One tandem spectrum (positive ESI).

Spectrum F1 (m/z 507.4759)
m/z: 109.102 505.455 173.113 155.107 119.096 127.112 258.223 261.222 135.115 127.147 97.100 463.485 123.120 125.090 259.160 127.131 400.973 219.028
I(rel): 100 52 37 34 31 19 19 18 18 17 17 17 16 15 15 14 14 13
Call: Mass differences fit CO2 to 463.485. By mass alone: 127.147 C9H19+, 109.102 C8H13+, 97.100 C7H13+. No confident formula. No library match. Retention 9.6 min.

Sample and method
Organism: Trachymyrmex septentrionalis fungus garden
Acquired on: maXis
Preparation in this study: Fungus gardens extracted with dichloromethane:methanol 2:1; UltiMate 3000 UPLC, Kinetex C18 1.7 um 50x2.1 mm column, maXis Q-TOF, ESI positive.
This injection: material: fungus garden; extract: dichloromethane-methanol 2:1; latitude and longitude as deposited: 35.88 N, 78.76 W; method: reverse phase C18, ESI positive, maXis Q-TOF
Title: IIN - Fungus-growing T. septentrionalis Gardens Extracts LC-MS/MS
Tags: Trachymyrmex septentrionalis, Fungus-growing ants
MassIVE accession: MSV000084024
